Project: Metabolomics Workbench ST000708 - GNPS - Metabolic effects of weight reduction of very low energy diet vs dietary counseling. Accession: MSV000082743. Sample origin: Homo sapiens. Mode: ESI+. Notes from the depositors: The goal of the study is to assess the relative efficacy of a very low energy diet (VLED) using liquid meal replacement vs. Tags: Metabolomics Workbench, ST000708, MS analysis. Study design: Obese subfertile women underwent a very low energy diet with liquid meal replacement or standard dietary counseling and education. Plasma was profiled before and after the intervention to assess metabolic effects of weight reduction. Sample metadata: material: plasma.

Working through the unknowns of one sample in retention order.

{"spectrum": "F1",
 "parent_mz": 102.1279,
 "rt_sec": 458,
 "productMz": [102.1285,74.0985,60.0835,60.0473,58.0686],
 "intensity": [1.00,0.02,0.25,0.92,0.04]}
Best ion formula, uncertain: C6H16N+.

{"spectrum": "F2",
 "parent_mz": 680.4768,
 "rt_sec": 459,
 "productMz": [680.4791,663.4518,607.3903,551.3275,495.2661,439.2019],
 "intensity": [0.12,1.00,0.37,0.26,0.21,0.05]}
Mass differences fit NH3 to 663.4518. Peaks explained: 663.4518 C42H64O4P+, 607.3903 C38H56O4P+. Likely Tris(2,4-di-tert-butylphenyl)phosphate, CC(C)(C)c1ccc(OP(=O)(Oc2ccc(C(C)(C)C)cc2C(C)(C)C)Oc2ccc(C(C)(C)C)cc2C(C)(C)C)c(C(C)(C)C)c1 (C42H63O4P, [M+NH4]+). Class: Organic phosphoric acids and derivatives. Confidence 0.73.
Candidates for C42H63O4P [M+NH4]+, with the chance of each: Tris(2,4-di-tert-butylphenyl)phosphate, CC(C)(C)c1ccc(OP(=O)(Oc2ccc(C(C)(C)C)cc2C(C)(C)C)Oc2ccc(C(C)(C)C)cc2C(C)(C)C)c(C(C)(C)C)c1, p=73% | tris(3,5-ditert-butylphenyl) phosphate, CC(C)(C)c1cc(OP(=O)(Oc2cc(C(C)(C)C)cc(C(C)(C)C)c2)Oc2cc(C(C)(C)C)cc(C(C)(C)C)c2)cc(C(C)(C)C)c1, p=4% | not listed, p=23%

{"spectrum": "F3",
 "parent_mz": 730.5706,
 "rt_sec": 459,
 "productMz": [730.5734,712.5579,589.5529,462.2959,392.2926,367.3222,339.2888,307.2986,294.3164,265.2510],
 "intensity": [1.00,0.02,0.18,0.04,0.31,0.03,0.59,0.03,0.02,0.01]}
Mass differences fit C2H8NO4P to 589.5529. Fragment formulas: 589.5529 C39H73O3+, 462.2959 C23H45NO6P+, 339.2888 C21H39O3+, 307.2986 C21H39O+. Tentatively the lipid PE O-36:2 (C41H80NO7P, [M+H]+). Confidence 0.55.

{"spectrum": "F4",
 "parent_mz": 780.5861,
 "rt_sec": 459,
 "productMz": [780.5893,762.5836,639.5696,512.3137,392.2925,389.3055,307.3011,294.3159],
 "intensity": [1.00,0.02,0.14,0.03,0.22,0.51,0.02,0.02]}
Mass differences fit C2H8NO4P to 639.5696. Peaks explained: 639.5696 C43H75O3+, 512.3137 C27H47NO6P+, 389.3055 C25H41O3+. Tentatively the lipid PE O-40:5 (C45H82NO7P, [M+H]+). Confidence 0.52.

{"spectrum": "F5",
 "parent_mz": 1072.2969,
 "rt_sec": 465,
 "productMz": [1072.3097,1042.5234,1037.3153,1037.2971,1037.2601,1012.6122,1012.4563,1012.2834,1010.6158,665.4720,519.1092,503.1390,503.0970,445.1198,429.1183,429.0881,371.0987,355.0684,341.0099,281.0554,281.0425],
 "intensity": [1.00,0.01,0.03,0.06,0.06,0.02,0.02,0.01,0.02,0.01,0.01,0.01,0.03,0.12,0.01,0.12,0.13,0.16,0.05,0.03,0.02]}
Reads as siloxane background ion. Confidence 0.95.

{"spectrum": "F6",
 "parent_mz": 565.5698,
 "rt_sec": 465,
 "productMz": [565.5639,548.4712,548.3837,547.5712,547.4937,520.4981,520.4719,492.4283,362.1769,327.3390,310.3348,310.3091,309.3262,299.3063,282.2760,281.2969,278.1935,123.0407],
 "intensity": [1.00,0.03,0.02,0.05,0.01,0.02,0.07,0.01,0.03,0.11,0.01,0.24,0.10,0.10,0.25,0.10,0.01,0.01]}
Best ion formula, uncertain: C36H73N2O2+. This scan alone may not settle the call.

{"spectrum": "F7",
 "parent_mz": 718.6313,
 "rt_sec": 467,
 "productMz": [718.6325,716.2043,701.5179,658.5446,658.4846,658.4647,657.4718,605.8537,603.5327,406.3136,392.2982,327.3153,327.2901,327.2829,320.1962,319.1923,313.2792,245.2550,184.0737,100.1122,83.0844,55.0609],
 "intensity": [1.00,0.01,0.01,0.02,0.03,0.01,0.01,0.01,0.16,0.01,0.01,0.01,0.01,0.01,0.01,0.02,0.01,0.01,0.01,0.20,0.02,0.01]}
Low-mass fragments fit 100.1122 C6H14N+, 83.0844 C6H11+. No confident formula. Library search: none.

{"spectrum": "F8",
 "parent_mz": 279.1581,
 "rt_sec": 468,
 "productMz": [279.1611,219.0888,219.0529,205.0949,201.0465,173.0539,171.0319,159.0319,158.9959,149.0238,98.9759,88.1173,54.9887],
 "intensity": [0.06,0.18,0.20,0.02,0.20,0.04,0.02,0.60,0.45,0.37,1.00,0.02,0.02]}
Probably not a sample metabolite as such: calcium adduct ion, CaC10H27N2O4+. Confidence 0.73.

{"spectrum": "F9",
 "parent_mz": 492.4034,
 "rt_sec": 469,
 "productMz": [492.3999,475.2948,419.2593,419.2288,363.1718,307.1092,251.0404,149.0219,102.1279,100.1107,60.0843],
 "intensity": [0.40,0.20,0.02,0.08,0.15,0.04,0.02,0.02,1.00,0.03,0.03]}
Low-mass fragments fit 102.1279 C6H16N+. Tentative formulas, best first: C30H54NO4+, score 0.26. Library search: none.

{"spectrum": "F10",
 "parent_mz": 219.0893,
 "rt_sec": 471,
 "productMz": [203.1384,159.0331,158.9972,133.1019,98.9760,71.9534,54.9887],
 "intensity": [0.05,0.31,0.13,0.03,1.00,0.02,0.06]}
Reads as metal adduct ion. Confidence 0.71.

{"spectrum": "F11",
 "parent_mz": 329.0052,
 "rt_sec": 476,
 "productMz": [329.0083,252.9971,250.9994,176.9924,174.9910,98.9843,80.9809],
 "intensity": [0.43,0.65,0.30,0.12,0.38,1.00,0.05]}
Best ion formula, uncertain: C9H19Cl3O4P+. The selected precursor is its M+2 isotope peak.

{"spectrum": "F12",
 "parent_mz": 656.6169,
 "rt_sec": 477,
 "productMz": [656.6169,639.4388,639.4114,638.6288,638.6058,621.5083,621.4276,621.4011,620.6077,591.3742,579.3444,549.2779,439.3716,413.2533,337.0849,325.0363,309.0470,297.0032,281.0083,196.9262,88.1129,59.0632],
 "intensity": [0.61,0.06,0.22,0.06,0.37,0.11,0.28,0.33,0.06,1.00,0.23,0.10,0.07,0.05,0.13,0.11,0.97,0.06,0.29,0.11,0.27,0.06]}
Mass differences fit H2O to 638.6058. Peaks explained: 638.6058 C40H80NO4+, 88.1129 C5H14N+. Best ion formula, uncertain: C40H82NO5+.

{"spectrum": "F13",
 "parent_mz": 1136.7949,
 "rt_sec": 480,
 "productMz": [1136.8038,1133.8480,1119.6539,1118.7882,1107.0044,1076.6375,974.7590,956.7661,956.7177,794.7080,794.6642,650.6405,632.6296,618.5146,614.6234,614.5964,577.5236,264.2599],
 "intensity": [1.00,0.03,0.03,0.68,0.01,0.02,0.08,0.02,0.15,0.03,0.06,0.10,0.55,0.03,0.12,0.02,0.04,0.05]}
Mass differences fit H2O to 1118.7882. Main product ions: 1118.7882 C60H112NO17+, 974.7590 C58H104NO10+, 650.6405 C42H84NO3+, 632.6296 C42H82NO2+. Likely formula C60H113NO18 ([M+H]+, ion C60H114NO18+). Class: Sphingolipids. Confidence 0.93.
Candidates for C60H113NO18 [M+H]+, with the chance of each: CCCCCCCCCCCCCC=CC(O)C(COC1OC(COC2OC(CO)C(OC3OC(CO)C(O)C(O)C3O)C(O)C2O)C(O)C(O)C1O)NC(=O)CCCCCCCCCCCCCCCCCCCCCCC, p=23% | CCCCCCCCCCCCCC=CC(O)C(COC1OC(CO)C(O)C(OC2OC(CO)C(O)C(O)C2O)C1OC1OC(CO)C(O)C(O)C1O)NC(=O)CCCCCCCCCCCCCCCCCCCCCCC, p=12% | CCCCCCCCCCCCCC=CC(O)C(COC1OC(CO)C(OC2OC(CO)C(OC3OC(CO)C(O)C(O)C3O)C(O)C2O)C(O)C1O)NC(=O)CCCCCCCCCCCCCCCCCCCCCCC, p=12% | iGb3Cer d18:1/24:0, CCCCCCCCCCCCCC=CC(O)C(COC1OC(CO)C(OC2OC(CO)C(O)C(OC3OC(CO)C(O)C(O)C3O)C2O)C(O)C1O)NC(=O)CCCCCCCCCCCCCCCCCCCCCCC, p=5% | not listed, p=48%

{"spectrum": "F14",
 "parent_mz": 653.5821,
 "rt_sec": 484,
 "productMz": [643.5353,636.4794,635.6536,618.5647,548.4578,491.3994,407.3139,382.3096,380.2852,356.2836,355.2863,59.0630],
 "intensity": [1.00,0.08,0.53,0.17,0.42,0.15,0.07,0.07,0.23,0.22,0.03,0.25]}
The ion is C39H77N2O5+. Another ion of the same compound would help confirm this.

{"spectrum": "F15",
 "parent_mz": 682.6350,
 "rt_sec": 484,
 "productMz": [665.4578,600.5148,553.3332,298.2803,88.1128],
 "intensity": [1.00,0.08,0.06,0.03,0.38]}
The ion is C42H84NO5+. This scan alone may not settle the call.

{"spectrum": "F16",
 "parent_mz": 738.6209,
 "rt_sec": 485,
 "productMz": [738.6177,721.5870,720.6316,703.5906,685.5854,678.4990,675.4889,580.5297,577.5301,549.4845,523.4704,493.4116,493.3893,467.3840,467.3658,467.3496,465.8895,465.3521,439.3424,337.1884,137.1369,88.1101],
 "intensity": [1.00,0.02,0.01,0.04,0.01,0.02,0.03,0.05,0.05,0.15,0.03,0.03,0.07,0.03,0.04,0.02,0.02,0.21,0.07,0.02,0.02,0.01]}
Best ion formula, uncertain: C44H84NO7+. Class: Glycerolipids. This scan alone may not settle the call. Confidence 0.89.

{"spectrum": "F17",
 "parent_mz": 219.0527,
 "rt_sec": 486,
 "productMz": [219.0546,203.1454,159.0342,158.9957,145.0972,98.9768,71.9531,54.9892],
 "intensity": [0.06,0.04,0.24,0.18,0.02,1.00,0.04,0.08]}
Reads as metal adduct ion. Confidence 0.60.

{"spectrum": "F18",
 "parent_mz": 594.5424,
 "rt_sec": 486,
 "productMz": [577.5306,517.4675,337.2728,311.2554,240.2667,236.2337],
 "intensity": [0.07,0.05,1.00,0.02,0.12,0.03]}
Main product ions: 337.2728 C21H37O3+, 240.2667 C16H34N+. Best ion formula, uncertain: C37H72NO4+.

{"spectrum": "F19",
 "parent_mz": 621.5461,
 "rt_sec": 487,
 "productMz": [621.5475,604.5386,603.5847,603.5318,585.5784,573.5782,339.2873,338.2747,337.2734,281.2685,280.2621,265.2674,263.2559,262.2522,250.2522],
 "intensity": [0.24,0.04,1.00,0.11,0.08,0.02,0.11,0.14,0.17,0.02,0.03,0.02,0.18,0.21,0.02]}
Best ion formula, uncertain: C39H73O5+. Some main peaks are unassigned, so the spectrum may be mixed.

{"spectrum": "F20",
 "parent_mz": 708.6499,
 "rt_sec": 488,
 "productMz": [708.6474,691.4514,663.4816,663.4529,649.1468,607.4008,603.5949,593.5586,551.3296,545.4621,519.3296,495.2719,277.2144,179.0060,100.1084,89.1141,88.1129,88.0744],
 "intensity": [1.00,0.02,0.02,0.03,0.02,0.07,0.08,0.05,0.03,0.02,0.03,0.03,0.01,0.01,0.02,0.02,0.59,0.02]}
Low-mass fragments fit 88.1129 C5H14N+. Tentative formulas, best first: C44H86NO5+, score 0.22. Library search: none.

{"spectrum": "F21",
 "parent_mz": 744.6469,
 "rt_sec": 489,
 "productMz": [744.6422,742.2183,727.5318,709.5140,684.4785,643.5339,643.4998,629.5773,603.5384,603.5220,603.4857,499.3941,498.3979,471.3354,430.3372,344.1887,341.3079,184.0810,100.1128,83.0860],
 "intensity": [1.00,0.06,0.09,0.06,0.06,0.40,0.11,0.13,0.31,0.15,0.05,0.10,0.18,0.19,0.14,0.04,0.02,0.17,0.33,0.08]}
Low-mass fragments fit 100.1128 C6H14N+, 83.0860 C6H11+. No confident formula. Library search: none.

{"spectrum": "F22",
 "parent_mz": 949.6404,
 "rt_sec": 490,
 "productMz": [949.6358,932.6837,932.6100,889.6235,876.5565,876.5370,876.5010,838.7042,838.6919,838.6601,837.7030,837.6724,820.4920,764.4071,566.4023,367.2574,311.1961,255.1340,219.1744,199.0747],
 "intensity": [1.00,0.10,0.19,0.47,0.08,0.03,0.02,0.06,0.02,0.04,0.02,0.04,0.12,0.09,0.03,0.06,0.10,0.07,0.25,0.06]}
Mass differences fit NH3 to 932.6100, C2H4O2 to 889.6235. No confident formula. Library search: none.
